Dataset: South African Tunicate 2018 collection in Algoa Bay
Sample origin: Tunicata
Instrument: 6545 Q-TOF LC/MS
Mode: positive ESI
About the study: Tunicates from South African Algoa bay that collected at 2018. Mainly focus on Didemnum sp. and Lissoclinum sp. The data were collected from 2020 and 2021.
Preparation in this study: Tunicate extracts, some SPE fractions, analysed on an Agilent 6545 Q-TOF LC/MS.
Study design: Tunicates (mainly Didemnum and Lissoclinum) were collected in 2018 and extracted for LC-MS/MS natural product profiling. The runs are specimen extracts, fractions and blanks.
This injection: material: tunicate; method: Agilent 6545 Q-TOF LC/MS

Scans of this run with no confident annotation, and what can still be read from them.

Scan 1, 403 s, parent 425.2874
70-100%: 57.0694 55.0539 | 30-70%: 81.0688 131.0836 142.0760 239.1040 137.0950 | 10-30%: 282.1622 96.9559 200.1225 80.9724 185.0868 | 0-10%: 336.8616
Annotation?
[M+Na]+ of C22H42O6, probably Triethylene glycol bis(2-ethylhexanoate), CCCCC(CC)C(=O)OCCOCCOCCOC(=O)C(CC)CCCC. Another ion of the same compound would help confirm this.

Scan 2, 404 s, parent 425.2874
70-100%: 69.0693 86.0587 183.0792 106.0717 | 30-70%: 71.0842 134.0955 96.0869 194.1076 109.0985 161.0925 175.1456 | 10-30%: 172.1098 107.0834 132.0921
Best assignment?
Ion formula C22H42NaO6+; adduct and structure open. Another ion of the same compound would help confirm this.

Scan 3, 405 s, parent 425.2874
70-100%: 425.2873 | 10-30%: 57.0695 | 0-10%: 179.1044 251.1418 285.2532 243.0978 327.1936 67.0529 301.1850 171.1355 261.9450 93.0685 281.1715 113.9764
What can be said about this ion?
Ion formula C22H42NaO6+; adduct and structure open. Another ion of the same compound would help confirm this.

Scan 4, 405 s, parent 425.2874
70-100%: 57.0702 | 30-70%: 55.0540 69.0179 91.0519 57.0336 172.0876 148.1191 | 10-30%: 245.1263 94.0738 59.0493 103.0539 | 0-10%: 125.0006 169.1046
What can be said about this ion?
Tentative composition C22H42NaO6+.
Possible structures for C22H42O6 [M+Na]+ (probability): Span 40, CCCCCCCCCCCCCCCC(=O)OCC(O)C1OCC(O)C1O 0.16 | other 0.84

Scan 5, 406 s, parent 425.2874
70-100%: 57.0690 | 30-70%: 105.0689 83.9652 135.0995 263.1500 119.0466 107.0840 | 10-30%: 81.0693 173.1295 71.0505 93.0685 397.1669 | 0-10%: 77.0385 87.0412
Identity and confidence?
[M+Na]+ of C22H42O6, probably Triethylene glycol bis(2-ethylhexanoate), CCCCC(CC)C(=O)OCCOCCOCCOC(=O)C(CC)CCCC. Another ion of the same compound would help confirm this.

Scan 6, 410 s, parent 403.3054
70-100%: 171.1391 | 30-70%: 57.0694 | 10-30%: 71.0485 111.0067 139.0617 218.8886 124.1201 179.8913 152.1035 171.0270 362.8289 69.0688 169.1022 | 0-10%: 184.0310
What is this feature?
Tentative composition C22H43O6+.

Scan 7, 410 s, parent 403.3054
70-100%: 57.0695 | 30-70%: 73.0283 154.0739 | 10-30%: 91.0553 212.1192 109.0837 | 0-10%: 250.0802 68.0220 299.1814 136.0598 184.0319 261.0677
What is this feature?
[M+H]+ of C22H42O6, probably Triethylene glycol bis(2-ethylhexanoate), CCCCC(CC)C(=O)OCCOCCOCCOC(=O)C(CC)CCCC. Likely class: Fatty Acyls.
Possible structures for C22H42O6 [M+H]+ (probability): Triethylene glycol bis(2-ethylhexanoate), CCCCC(CC)C(=O)OCCOCCOCCOC(=O)C(CC)CCCC 0.81 | other 0.19

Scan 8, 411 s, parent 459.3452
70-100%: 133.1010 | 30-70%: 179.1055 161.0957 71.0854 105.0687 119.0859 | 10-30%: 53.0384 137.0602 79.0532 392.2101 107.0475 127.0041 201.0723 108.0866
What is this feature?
Low-mass fragments fit 133.1010 C10H13+, 119.0859 C9H11+, 71.0854 C5H11+. No confident formula. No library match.

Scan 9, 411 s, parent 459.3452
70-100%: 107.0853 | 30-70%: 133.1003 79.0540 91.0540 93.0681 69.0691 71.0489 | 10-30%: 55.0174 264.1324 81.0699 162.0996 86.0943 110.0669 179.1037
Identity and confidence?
Low-mass fragments fit 133.1003 C10H13+, 107.0853 C8H11+, 79.0540 C6H7+. No confident formula. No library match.

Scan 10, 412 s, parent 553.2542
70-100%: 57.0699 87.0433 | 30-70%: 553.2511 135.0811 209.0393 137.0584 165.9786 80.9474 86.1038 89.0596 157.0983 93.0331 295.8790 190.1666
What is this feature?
Low-mass fragments fit 135.0811 C9H11O+, 87.0433 C4H7O2+, 57.0699 C4H9+. No confident formula. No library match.

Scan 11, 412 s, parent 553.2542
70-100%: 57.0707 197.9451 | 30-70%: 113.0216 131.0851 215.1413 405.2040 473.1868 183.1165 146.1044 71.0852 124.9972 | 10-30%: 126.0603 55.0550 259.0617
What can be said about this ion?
Low-mass fragments fit 131.0851 C10H11+, 71.0852 C5H11+, 57.0707 C4H9+. No confident formula. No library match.

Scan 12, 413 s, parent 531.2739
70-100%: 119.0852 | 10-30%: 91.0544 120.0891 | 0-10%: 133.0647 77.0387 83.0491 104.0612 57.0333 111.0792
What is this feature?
Low-mass fragments fit 119.0852 C9H11+, 91.0544 C7H7+. Often a marker: 91.0544 (benzyl or tropylium); isomers are possible. No confident formula. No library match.

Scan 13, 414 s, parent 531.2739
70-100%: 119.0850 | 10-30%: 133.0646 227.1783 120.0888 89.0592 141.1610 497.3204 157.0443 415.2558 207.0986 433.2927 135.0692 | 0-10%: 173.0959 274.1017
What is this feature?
Low-mass fragments fit 119.0850 C9H11+, 89.0592 C4H9O2+. No confident formula. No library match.

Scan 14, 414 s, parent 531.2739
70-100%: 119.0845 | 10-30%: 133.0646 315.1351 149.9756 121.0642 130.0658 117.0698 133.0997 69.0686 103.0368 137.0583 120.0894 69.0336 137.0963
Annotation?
Low-mass fragments fit 130.0658 C9H8N+, 117.0698 C9H9+, 69.0336 C4H5O+. No confident formula. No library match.

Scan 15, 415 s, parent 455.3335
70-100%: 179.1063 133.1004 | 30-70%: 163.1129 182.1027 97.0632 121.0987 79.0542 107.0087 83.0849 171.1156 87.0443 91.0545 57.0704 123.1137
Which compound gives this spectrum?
Tentative composition C24H48NaO6+. This scan alone may not settle the call.
Possible structures for C24H48O6 [M+Na]+ (probability): 3-(2,3-Dihydroxypropoxy)-2-hydroxypropyl stearate, CCCCCCCCCCCCCCCCCC(=O)OCC(O)COCC(O)CO 0.09 | 2-(hydroxymethyl)-6-(16-methylheptadecoxy)oxane-3,4,5-triol, CC(C)CCCCCCCCCCCCCCCOC1OC(CO)C(O)C(O)C1O 0.04 | other 0.87

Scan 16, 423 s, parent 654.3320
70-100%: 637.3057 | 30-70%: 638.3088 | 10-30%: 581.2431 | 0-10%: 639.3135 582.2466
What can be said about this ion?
Mass differences fit NH3 to 637.3057. Ion C33H54NO8P2+, likely [M+NH4]+ of C33H50O8P2; structure open. This scan alone may not settle the call.
Possible structures for C33H50O8P2 [M+NH4]+ (probability): CC(C)(C)c1ccc(OP2(=O)OCC3(CO2)COP(=O)(Oc2ccc(C(C)(C)C)cc2C(C)(C)C)OC3)c(C(C)(C)C)c1 0.29 | other 0.71

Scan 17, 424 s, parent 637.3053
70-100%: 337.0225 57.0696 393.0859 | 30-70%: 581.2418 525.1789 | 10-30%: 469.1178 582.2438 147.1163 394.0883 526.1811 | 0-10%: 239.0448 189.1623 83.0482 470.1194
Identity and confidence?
Mass differences fit C4H8 to 581.2418. Tentative composition C33H51O8P2+.

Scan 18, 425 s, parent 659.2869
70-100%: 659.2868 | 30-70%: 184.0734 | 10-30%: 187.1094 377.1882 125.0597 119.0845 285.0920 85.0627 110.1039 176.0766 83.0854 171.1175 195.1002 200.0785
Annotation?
Low-mass fragments fit 171.1175 C13H15+, 125.0597 C7H9O2+, 83.0854 C6H11+. No confident formula. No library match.

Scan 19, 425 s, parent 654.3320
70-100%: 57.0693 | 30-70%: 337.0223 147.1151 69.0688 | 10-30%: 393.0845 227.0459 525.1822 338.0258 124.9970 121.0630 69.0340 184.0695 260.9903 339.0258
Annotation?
Tentative composition C23H49N7NaO13+. Another ion of the same compound would help confirm this.

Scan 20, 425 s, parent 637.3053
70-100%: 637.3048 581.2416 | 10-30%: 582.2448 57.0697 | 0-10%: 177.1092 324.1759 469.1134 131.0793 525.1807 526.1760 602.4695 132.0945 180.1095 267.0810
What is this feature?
Mass differences fit C4H8 to 581.2416. Tentative composition C23H46N6NaO13+. This scan alone may not settle the call.

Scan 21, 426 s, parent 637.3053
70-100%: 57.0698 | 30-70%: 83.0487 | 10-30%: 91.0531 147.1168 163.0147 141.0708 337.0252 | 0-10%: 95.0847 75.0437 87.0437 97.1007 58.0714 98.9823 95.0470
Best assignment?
Likely Neomycin, NCC1OC(OC2C(CO)OC(OC3C(O)C(N)CC(N)C3OC3OC(CN)C(O)C(O)C3N)C2O)C(N)C(O)C1O or a close isomer (C23H46N6O13, [M+Na]+). This scan alone may not settle the call.
Possible structures for C23H46N6O13 [M+Na]+ (probability): Neomycin, NCC1OC(OC2C(CO)OC(OC3C(O)C(N)CC(N)C3OC3OC(CN)C(O)C(O)C3N)C2O)C(N)C(O)C1O 0.45 | NCC1OC(OC2C(CO)OC(OC3C(O)C(N)CC(N)C3OC3OC(CN)C(O)C(O)C3N)C2O)C(N)(O)CC1O 0.04 | other 0.51

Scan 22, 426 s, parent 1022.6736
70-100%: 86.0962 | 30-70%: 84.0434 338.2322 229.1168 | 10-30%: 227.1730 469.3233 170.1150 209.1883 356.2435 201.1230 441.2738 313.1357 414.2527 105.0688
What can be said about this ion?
Ion C52H92N7O13+, likely [M+H]+ of C52H91N7O13; structure open. Likely class: Peptidomimetics.
Possible structures for C52H91N7O13 [M+H]+ (probability): Surfactin B, CC(C)CCCCCCCCC1CC(=O)NC(CCC(=O)O)C(=O)NC(CC(C)C)C(=O)NC(CC(C)C)C(=O)NC(C(C)C)C(=O)NC(CC(=O)O)C(=O)NC(CC(C)C)C(=O)NC(CC(C)C)C(=O)O1 0.20 | Surfactin, CCCCCCCCCCCC1CC(=O)NC(CCC(=O)O)C(=O)NC(CC(C)C)C(=O)NC(CC(C)C)C(=O)NC(C(C)C)C(=O)NC(CC(=O)O)C(=O)NC(CC(C)C)C(=O)NC(CC(C)C)C(=O)O1 0.13 | CCC(C)C1NC(=O)C(CC(C)C)NC(=O)C(CC(=O)O)NC(=O)C(C(C)C)NC(=O)C(CC(C)C)NC(=O)C(CC(C)C)NC(=O)C(CCC(=O)O)NC(=O)CC(CCCCCCCCC(C)C)OC1=O 0.12 | CCC(C)CCCCCCCC1CC(=O)NC(CCC(=O)O)C(=O)NC(CC(C)C)C(=O)NC(CC(C)C)C(=O)NC(C(C)C)C(=O)NC(CC(=O)O)C(=O)NC(CC(C)C)C(=O)NC(CC(C)C)C(=O)O1 0.07 | other 0.48

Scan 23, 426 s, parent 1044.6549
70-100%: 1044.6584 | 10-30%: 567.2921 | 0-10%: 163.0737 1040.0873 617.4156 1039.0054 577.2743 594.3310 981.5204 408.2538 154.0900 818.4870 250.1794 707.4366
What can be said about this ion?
Tentative composition C52H91N7NaO13+. This scan alone may not settle the call.

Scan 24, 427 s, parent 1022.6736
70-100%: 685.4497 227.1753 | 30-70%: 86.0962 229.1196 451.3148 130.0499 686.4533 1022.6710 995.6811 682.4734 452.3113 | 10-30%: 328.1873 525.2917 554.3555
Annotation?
Likely Surfactin B, CC(C)CCCCCCCCC1CC(=O)NC(CCC(=O)O)C(=O)NC(CC(C)C)C(=O)NC(CC(C)C)C(=O)NC(C(C)C)C(=O)NC(CC(=O)O)C(=O)NC(CC(C)C)C(=O)NC(CC(C)C)C(=O)O1 or a close isomer (C52H91N7O13, [M+H]+). Likely class: Peptidomimetics.
Possible structures for C52H91N7O13 [M+H]+ (probability): Surfactin B, CC(C)CCCCCCCCC1CC(=O)NC(CCC(=O)O)C(=O)NC(CC(C)C)C(=O)NC(CC(C)C)C(=O)NC(C(C)C)C(=O)NC(CC(=O)O)C(=O)NC(CC(C)C)C(=O)NC(CC(C)C)C(=O)O1 0.20 | Surfactin, CCCCCCCCCCCC1CC(=O)NC(CCC(=O)O)C(=O)NC(CC(C)C)C(=O)NC(CC(C)C)C(=O)NC(C(C)C)C(=O)NC(CC(=O)O)C(=O)NC(CC(C)C)C(=O)NC(CC(C)C)C(=O)O1 0.14 | CCC(C)CCCCCCCC1CC(=O)NC(CCC(=O)O)C(=O)NC(CC(C)C)C(=O)NC(CC(C)C)C(=O)NC(C(C)C)C(=O)NC(CC(=O)O)C(=O)NC(CC(C)C)C(=O)NC(CC(C)C)C(=O)O1 0.05 | CCC(C)C1NC(=O)C(CC(C)C)NC(=O)C(CC(=O)O)NC(=O)C(C(C)C)NC(=O)C(CC(C)C)NC(=O)C(CC(C)C)NC(=O)C(CCC(=O)O)NC(=O)CC(CCCCCCCCC(C)C)OC1=O 0.04 | CC(C)CCCCCCCCCC1CC(=O)NC(CCC(=O)O)C(=O)NC(CC(C)C)C(=O)NC(CC(C)C)C(=O)NC(C(C)C)C(=O)NC(CC(=O)O)C(=O)NC(CC(C)C)C(=O)NC(C(C)C)C(=O)O1 0.04 | other 0.53

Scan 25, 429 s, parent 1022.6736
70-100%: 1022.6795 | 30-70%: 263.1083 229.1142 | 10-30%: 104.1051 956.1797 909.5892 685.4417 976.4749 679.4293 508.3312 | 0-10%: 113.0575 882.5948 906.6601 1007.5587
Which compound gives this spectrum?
Tentatively Surfactin B, CC(C)CCCCCCCCC1CC(=O)NC(CCC(=O)O)C(=O)NC(CC(C)C)C(=O)NC(CC(C)C)C(=O)NC(C(C)C)C(=O)NC(CC(=O)O)C(=O)NC(CC(C)C)C(=O)NC(CC(C)C)C(=O)O1 or a related isomer (C52H91N7O13, [M+H]+). Likely class: Peptidomimetics.

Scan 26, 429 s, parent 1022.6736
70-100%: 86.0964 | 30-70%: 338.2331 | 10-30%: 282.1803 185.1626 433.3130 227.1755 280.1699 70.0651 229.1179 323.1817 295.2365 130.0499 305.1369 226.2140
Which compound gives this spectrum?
Likely Surfactin B, CC(C)CCCCCCCCC1CC(=O)NC(CCC(=O)O)C(=O)NC(CC(C)C)C(=O)NC(CC(C)C)C(=O)NC(C(C)C)C(=O)NC(CC(=O)O)C(=O)NC(CC(C)C)C(=O)NC(CC(C)C)C(=O)O1 or a close isomer (C52H91N7O13, [M+H]+). Likely class: Peptidomimetics.
Possible structures for C52H91N7O13 [M+H]+ (probability): Surfactin B, CC(C)CCCCCCCCC1CC(=O)NC(CCC(=O)O)C(=O)NC(CC(C)C)C(=O)NC(CC(C)C)C(=O)NC(C(C)C)C(=O)NC(CC(=O)O)C(=O)NC(CC(C)C)C(=O)NC(CC(C)C)C(=O)O1 0.20 | CCC(C)C1NC(=O)C(CC(C)C)NC(=O)C(CC(=O)O)NC(=O)C(C(C)C)NC(=O)C(CC(C)C)NC(=O)C(CC(C)C)NC(=O)C(CCC(=O)O)NC(=O)CC(CCCCCCCCC(C)C)OC1=O 0.08 | CCC(C)CCCCCCCC1CC(=O)NC(CCC(=O)O)C(=O)NC(CC(C)C)C(=O)NC(CC(C)C)C(=O)NC(C(C)C)C(=O)NC(CC(=O)O)C(=O)NC(CC(C)C)C(=O)NC(CC(C)C)C(=O)O1 0.06 | Surfactin, CCCCCCCCCCCC1CC(=O)NC(CCC(=O)O)C(=O)NC(CC(C)C)C(=O)NC(CC(C)C)C(=O)NC(C(C)C)C(=O)NC(CC(=O)O)C(=O)NC(CC(C)C)C(=O)NC(CC(C)C)C(=O)O1 0.05 | other 0.61

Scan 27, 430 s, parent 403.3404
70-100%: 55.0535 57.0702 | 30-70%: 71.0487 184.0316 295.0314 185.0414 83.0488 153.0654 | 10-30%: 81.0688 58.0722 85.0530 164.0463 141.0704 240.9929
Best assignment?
Tentative composition C23H47O5+. This scan alone may not settle the call.

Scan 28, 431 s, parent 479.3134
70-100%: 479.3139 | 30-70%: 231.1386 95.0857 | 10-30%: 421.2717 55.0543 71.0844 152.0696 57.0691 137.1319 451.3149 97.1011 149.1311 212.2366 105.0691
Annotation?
Tentative composition C29H44NaO4+. Another ion of the same compound would help confirm this.

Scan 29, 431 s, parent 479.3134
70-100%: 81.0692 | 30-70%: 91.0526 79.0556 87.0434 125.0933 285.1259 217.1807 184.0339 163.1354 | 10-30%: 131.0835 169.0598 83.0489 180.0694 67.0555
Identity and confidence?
Tentative composition C29H44NaO4+. Another ion of the same compound would help confirm this.
